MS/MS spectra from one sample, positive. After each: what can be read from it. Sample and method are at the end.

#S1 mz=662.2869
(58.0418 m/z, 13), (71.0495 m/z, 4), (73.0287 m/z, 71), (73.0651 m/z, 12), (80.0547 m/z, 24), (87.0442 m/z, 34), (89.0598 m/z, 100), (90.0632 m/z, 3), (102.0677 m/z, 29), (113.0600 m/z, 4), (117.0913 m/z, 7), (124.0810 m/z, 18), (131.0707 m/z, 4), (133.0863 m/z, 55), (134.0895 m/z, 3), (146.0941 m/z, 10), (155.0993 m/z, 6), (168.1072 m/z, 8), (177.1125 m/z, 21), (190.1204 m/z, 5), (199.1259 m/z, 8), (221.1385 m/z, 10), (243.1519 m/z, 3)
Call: Small ions: 133.0863 C6H13O3+, 89.0598 C4H9O2+, 87.0442 C4H7O2+, 73.0651 C4H9O+, 73.0287 C3H5O2+. tR 251 s.

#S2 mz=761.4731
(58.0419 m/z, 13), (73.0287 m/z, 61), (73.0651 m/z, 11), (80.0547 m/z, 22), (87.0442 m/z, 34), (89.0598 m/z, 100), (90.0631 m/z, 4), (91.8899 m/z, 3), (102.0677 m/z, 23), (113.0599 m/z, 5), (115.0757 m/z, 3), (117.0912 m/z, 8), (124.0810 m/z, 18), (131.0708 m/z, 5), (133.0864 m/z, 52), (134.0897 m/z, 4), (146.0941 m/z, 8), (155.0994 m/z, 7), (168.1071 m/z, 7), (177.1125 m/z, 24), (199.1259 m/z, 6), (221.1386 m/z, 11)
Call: Small ions: 133.0864 C6H13O3+, 89.0598 C4H9O2+, 87.0442 C4H7O2+, 73.0651 C4H9O+, 73.0287 C3H5O2+. tR 249 s.

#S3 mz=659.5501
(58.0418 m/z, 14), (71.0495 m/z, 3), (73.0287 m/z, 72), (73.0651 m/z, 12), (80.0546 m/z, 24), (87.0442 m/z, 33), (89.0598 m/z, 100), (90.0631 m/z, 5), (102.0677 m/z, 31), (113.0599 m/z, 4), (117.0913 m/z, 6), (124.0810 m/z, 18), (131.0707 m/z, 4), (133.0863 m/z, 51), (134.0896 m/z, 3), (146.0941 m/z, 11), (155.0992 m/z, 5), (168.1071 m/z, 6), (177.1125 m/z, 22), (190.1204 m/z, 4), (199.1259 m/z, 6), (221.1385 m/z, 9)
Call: Small ions: 133.0863 C6H13O3+, 89.0598 C4H9O2+, 87.0442 C4H7O2+, 73.0651 C4H9O+, 73.0287 C3H5O2+. tR 248 s.

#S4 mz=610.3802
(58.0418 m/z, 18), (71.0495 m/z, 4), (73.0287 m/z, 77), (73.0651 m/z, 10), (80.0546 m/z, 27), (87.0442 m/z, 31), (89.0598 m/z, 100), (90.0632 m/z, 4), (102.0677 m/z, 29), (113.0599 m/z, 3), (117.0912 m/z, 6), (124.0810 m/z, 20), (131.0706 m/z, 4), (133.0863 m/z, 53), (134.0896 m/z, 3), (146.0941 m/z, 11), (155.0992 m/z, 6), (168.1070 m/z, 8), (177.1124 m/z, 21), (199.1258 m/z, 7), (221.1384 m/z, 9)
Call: Best ion formula, uncertain: C29H56NO12+. This spectrum alone may not be enough to confirm it. tR 245 s.

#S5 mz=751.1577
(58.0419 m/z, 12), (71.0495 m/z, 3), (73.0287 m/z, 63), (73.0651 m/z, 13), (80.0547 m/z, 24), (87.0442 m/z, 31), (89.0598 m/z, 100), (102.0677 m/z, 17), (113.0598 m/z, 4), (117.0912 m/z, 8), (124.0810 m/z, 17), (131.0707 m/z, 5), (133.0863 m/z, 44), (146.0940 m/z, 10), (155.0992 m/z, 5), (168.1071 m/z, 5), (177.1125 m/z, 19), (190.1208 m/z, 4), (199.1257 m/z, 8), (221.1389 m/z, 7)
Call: Small ions: 133.0863 C6H13O3+, 89.0598 C4H9O2+, 87.0442 C4H7O2+, 73.0651 C4H9O+, 73.0287 C3H5O2+. tR 251 s.

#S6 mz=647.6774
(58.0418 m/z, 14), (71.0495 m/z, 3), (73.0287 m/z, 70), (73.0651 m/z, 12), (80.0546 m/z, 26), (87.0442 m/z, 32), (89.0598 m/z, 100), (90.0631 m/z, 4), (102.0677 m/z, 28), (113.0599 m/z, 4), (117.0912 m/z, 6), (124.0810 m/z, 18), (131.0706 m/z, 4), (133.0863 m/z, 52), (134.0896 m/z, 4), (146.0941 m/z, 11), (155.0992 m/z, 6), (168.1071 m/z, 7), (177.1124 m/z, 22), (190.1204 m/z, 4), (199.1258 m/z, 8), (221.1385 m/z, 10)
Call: Small ions: 133.0863 C6H13O3+, 89.0598 C4H9O2+, 87.0442 C4H7O2+, 73.0651 C4H9O+, 73.0287 C3H5O2+. tR 247 s.

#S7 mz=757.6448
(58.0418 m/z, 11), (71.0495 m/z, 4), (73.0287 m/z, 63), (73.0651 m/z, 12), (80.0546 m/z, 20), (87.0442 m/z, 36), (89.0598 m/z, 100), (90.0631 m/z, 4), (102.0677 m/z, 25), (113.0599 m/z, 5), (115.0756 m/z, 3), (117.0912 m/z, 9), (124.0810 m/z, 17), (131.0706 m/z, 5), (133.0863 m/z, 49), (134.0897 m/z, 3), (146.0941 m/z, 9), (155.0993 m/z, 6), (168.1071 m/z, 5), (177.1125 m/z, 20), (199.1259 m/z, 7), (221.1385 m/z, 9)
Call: Small ions: 133.0863 C6H13O3+, 89.0598 C4H9O2+, 87.0442 C4H7O2+, 73.0651 C4H9O+, 73.0287 C3H5O2+. tR 246 s.

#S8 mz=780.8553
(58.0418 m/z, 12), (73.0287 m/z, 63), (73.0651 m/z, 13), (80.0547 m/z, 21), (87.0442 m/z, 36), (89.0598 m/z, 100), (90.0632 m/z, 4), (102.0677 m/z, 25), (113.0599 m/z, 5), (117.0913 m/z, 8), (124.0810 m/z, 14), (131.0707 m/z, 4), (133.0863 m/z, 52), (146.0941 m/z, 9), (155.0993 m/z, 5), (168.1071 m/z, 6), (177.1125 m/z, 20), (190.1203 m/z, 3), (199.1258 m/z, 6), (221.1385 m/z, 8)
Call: Small ions: 133.0863 C6H13O3+, 89.0598 C4H9O2+, 87.0442 C4H7O2+, 73.0651 C4H9O+, 73.0287 C3H5O2+. tR 245 s.

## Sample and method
Species: Homo sapiens
Acquired on: Q Exactive
Study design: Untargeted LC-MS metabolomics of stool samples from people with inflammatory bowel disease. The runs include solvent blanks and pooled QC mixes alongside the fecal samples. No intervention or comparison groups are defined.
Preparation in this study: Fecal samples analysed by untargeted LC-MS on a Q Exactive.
Material: feces
Clinical group: inflammatory bowel disease
Title: IBD Stool Samples Metabolomics
Keywords: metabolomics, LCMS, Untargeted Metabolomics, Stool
